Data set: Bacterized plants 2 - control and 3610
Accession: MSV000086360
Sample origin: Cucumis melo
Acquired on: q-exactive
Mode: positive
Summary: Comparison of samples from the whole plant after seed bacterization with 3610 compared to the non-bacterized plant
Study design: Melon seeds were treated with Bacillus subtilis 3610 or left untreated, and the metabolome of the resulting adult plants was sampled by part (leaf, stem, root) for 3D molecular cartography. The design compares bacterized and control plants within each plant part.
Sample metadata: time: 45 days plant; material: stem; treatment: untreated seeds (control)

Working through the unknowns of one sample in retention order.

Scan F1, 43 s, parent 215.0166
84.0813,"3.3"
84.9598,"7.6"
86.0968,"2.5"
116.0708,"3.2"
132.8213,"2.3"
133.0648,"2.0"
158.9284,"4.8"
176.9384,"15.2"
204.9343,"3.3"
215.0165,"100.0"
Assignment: Unknown.

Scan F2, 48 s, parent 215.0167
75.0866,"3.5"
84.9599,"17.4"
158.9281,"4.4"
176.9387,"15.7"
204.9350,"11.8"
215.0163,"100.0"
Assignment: Composition C6H8NaO7+; not identified further. This ion alone may not settle the call.

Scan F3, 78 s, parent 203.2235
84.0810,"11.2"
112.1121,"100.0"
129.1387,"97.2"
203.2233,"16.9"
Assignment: [M+H]+ of C10H26N4: Spermine, NCCCNCCCCNCCCN. Likely class: Organonitrogen compounds.
Fragment ions: 84.0810 C5H10N+ | 129.1387 C7H17N2+ (piece *CCCCNCCCN) | 203.2233 precursor
Ranked candidates for C10H26N4 [M+H]+: Spermine, NCCCNCCCCNCCCN, p=0.92 | none of these, p=0.08

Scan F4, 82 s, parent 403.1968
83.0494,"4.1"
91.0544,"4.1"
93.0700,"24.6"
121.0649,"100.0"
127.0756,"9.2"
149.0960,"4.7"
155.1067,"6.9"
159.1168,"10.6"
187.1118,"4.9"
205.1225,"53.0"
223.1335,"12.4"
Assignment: Ion C19H31O9+, likely [M+H]+ of C19H30O9; structure open.
Fragment ions: 83.0494 C5H7O+ | 91.0544 C7H7+ | 93.0700 C7H9+ | 121.0649 C8H9O+ | 127.0756 C7H11O2+ | 149.0960 C10H13O+ | 155.1067 C9H15O2+ | 159.1168 C12H15+ | 187.1118 C13H15O+ | 205.1225 C13H17O2+ | 223.1335 C13H19O3+

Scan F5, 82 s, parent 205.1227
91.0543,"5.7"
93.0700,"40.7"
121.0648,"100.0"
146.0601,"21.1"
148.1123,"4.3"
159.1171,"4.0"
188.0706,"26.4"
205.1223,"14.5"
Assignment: Composition C13H17O2+; not identified further. This scan alone may not settle the call.
Fragment ions: 91.0543 C7H7+ | 93.0700 C7H9+ | 121.0648 C8H9O+ (loss of C5H8O) | 159.1171 C12H15+ (loss of CH2O2) | 205.1223 precursor

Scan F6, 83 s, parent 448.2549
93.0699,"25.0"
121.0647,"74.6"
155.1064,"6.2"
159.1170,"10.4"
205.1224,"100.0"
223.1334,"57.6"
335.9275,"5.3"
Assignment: Tentative composition C21H38NO9+.
Fragment ions: 93.0699 C7H9+ | 121.0647 C8H9O+ | 155.1064 C9H15O2+ | 159.1170 C12H15+ | 205.1224 C13H17O2+ | 223.1334 C13H19O3+

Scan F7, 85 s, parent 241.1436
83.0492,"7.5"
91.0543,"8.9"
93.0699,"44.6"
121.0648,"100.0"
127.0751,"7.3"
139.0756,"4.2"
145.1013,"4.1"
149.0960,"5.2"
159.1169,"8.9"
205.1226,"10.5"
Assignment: Ion C13H21O4+, likely [M+H]+ of C13H20O4; structure open.
Fragment ions: 83.0492 C5H7O+ | 91.0543 C7H7+ | 93.0699 C7H9+ | 121.0648 C8H9O+ | 127.0751 C7H11O2+ | 139.0756 C8H11O2+ | 145.1013 C11H13+ (loss of C2H8O4) | 149.0960 C10H13O+ (loss of C3H8O3) | 159.1169 C12H15+ (loss of CH6O4) | 205.1226 C13H17O2+ (loss of 2 H2O)

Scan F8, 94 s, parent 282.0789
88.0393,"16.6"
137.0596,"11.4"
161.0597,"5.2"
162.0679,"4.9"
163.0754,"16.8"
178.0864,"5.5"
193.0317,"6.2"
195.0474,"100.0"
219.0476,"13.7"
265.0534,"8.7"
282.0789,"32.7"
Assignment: Tentative composition C13H16NO4S+.
Fragment ions: 88.0393 C3H6NO2+ | 137.0596 C8H9O2+ | 161.0597 C10H9O2+ | 163.0754 C10H11O2+ | 178.0864 C10H12NO2+ | 193.0317 C10H9O2S+ (loss of C3H7NO2) | 195.0474 C10H11O2S+ (loss of C3H5NO2) | 219.0476 C12H11O2S+ (loss of CH5NO2) | 265.0534 C13H13O4S+ (loss of NH3) | 282.0789 precursor

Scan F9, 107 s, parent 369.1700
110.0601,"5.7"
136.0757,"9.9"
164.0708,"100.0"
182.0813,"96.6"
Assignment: Ranked ion formulas (unconfirmed): C14H29N2O7S+ 0.19. By mass alone: 136.0757 C8H10NO+, 110.0601 C6H8NO+.

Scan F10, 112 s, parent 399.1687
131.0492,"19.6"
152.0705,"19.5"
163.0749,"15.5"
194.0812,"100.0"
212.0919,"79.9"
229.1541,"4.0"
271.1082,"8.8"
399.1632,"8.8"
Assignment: Ranked ion formulas (unconfirmed): C18H28N2O6P+ 0.66. The first would be C18H27N2O6P as [M+H]+. If C18H28N2O6P+: main product ions: 271.1082 C15H15N2O3+, 229.1541 C11H21N2O3+, 194.0812 C10H12NO3+, 163.0749 C10H11O2+, 152.0705 C8H10NO2+, 131.0492 C9H7O+.

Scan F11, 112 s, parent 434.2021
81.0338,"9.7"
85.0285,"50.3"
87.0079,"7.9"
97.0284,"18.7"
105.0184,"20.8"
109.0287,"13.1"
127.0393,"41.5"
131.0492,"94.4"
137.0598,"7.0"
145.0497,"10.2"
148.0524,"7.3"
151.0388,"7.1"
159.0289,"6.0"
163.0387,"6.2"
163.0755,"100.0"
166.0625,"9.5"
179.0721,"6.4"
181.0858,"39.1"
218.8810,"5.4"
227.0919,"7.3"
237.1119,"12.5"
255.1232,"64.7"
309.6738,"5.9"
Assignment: [M+NH4]+ of C19H28O10; a weak lead is COc1cc(C=CCO)ccc1OC(CO)COC1OC(CO)C(O)C(O)C1O or something close to it.
Fragment ions: 81.0338 C5H5O+ | 85.0285 C4H5O2+ | 87.0079 C3H3O3+ | 97.0284 C5H5O2+ | 105.0184 C3H5O4+ | 109.0287 C6H5O2+ | 127.0393 C6H7O3+ | 131.0492 C9H7O+ | 137.0598 C8H9O2+ | 145.0497 C6H9O4+ | 151.0388 C8H7O3+ | 159.0289 C6H7O5+ | 163.0387 C9H7O3+ | 163.0755 C10H11O2+ | 181.0858 C10H13O3+ | 227.0919 C11H15O5+ | 237.1119 C13H17O4+ | 255.1232 C13H19O5+
Ranked candidates for C19H28O10 [M+NH4]+: COc1cc(C=CCO)ccc1OC(CO)COC1OC(CO)C(O)C(O)C1O, p=0.28 | COc1cc(C=CCOC(CO)COC2OC(CO)C(O)C(O)C2O)ccc1O, p=0.13 | none of these, p=0.59

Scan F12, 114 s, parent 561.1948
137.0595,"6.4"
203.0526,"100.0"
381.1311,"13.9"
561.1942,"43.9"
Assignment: [M+Na]+ of C26H34O12; probably Tanegoside (Not validated), COc1cc(C2OCC(C(OC3OC(CO)C(O)C(O)C3O)c3ccc(O)c(OC)c3)C2CO)ccc1O or a near isomer. Likely class: Lignan glycosides.
Fragment ions: 137.0595 C8H9O2+ | 203.0526 C6H12NaO6+ | 381.1311 C20H22NaO6+ | 561.1942 precursor
Ranked candidates for C26H34O12 [M+Na]+: Tanegoside (Not validated), COc1cc(C2OCC(C(OC3OC(CO)C(O)C(O)C3O)c3ccc(O)c(OC)c3)C2CO)ccc1O, p=0.18 | none of these, p=0.82

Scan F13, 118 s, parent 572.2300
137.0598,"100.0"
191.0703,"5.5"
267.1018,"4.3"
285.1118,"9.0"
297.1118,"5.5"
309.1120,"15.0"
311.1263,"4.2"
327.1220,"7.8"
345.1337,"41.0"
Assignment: Ranked ion formulas (unconfirmed): C33H34NO8+ 0.15.

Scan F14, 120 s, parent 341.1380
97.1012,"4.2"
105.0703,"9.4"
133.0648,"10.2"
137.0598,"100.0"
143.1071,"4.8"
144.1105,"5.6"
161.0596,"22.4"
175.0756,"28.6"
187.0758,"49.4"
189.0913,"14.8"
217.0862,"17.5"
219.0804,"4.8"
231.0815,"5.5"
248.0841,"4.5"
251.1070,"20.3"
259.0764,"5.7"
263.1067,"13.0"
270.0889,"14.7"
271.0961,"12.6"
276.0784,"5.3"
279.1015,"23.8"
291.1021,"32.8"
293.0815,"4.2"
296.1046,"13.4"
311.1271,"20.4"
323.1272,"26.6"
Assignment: [M+H-H2O]+ of C20H22O6; best candidate, uncertain: pinoresinol, COc1cc(C2OCC3C(c4ccc(O)c(OC)c4)OCC23)ccc1O.
Fragment ions: 97.1012 C7H13+ | 105.0703 C8H9+ | 133.0648 C9H9O+ | 137.0598 C8H9O2+ | 143.1071 C8H15O2+ | 161.0596 C10H9O2+ | 175.0756 C11H11O2+ | 187.0758 C12H11O2+ | 189.0913 C12H13O2+ | 217.0862 C13H13O3+ | 219.0804 C16H11O+ | 231.0815 C17H11O+ | 251.1070 C17H15O2+ (loss of C3H6O3) | 259.0764 C18H11O2+ (loss of C2H10O3) | 263.1067 C18H15O2+ (loss of C2H6O3) | 270.0889 C16H14O4+• | 271.0961 C16H15O4+ (loss of C4H6O) | 279.1015 C18H15O3+ (loss of C2H6O2) | 291.1021 C19H15O3+ (loss of CH6O2) | 293.0815 C18H13O4+ (loss of C2H8O) | 296.1046 C18H16O4+• | 311.1271 C19H19O4+ (loss of CH2O) | 323.1272 C20H19O4+ (loss of H2O)
Ranked candidates for C20H22O6 [M+H-H2O]+: pinoresinol, COc1cc(C2OCC3C(c4ccc(O)c(OC)c4)OCC23)ccc1O, p=0.70 | COc1cc(C2c3cc(O)c(OC)cc3CC3C(O)OCC23)ccc1O, p=0.08 | COc1cc(C2c3cc(O)c(OC)cc3C(O)C3COCC23)ccc1O, p=0.07 | none of these, p=0.15

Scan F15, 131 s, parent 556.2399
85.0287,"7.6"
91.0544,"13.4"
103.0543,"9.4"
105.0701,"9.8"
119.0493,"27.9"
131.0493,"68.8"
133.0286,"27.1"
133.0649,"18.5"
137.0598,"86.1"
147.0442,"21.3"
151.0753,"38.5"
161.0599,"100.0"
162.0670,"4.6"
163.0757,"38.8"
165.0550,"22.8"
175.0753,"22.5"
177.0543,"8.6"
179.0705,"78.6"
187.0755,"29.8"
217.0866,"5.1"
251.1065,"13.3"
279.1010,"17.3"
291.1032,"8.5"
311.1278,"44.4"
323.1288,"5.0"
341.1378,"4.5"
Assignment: [M+NH4]+ of C26H34O12; a weak lead is COc1cc(C(OC2OC(CO)C(O)C(O)C2O)C(CO)Oc2ccc(C=CCO)cc2OC)ccc1O or something close to it.
Fragment ions: 85.0287 C4H5O2+ | 91.0544 C7H7+ | 103.0543 C8H7+ | 105.0701 C8H9+ | 119.0493 C8H7O+ | 131.0493 C9H7O+ | 133.0286 C8H5O2+ | 133.0649 C9H9O+ | 137.0598 C8H9O2+ | 147.0442 C9H7O2+ | 151.0753 C9H11O2+ | 161.0599 C10H9O2+ | 163.0757 C10H11O2+ | 165.0550 C9H9O3+ | 175.0753 C11H11O2+ | 177.0543 C10H9O3+ | 179.0705 C10H11O3+ | 187.0755 C12H11O2+ | 217.0866 C13H13O3+ | 251.1065 C17H15O2+ | 279.1010 C18H15O3+
Ranked candidates for C26H34O12 [M+NH4]+: Citrusin A, COc1cc(C=CCO)ccc1OC(CO)C(O)c1ccc(OC2OC(CO)C(O)C(O)C2O)c(OC)c1, p=0.30 | COc1ccc(C(OC2OC(CO)C(O)C(O)C2O)C(CO)Oc2ccc(C=CCO)cc2OC)cc1O, p=0.13 | COc1cc(C(OC2OC(CO)C(O)C(O)C2O)C(CO)Oc2ccc(C=CCO)cc2OC)ccc1O, p=0.11 | COc1cc(C(O)C(CO)Oc2ccc(C=CCOC3OC(CO)C(O)C(O)C3O)cc2OC)ccc1O, p=0.07 | COc1cc(C(O)C(COC2OC(CO)C(O)C(O)C2O)Oc2ccc(C=CCO)cc2OC)ccc1O, p=0.07 | none of these, p=0.32

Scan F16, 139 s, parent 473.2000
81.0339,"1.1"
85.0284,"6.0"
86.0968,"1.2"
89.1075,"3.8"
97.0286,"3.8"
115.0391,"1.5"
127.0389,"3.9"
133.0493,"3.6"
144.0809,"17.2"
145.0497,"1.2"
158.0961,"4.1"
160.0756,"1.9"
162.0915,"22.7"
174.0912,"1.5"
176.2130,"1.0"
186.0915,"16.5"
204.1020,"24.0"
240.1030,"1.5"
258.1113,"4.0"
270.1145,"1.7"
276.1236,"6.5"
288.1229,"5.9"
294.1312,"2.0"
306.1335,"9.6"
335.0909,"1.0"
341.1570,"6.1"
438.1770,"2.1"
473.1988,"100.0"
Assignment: Tentative composition C20H34NaO11+. This ion alone may not settle the call.

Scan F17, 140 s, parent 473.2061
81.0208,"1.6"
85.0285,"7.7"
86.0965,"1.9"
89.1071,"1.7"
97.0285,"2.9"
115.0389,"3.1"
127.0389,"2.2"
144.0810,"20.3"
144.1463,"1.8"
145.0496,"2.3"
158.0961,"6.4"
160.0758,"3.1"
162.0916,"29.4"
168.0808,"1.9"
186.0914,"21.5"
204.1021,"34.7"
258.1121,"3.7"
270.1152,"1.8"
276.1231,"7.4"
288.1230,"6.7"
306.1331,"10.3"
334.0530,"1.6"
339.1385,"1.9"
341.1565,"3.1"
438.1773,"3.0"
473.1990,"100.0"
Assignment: By mass alone: 158.0961 C11H12N+, 145.0496 C6H9O4+, 144.0810 C10H10N+, 127.0389 C6H7O3+, 115.0389 C5H7O3+, 97.0285 C5H5O2+, 89.1071 C4H13N2+, 86.0965 C5H12N+, 85.0285 C4H5O2+.

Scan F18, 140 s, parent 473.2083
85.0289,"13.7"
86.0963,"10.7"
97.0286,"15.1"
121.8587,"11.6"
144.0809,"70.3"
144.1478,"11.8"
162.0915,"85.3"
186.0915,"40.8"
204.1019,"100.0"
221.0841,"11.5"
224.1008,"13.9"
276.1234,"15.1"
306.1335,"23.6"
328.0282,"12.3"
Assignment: Ranked ion formulas (unconfirmed): C28H29N2O5+ 0.30. By mass alone: 144.0809 C10H10N+, 97.0286 C5H5O2+, 86.0963 C5H12N+, 85.0289 C4H5O2+.

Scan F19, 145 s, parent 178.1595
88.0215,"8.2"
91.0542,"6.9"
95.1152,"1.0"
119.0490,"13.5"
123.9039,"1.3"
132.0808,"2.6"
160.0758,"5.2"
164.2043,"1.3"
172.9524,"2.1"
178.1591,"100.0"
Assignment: Tentative composition C12H20N+.
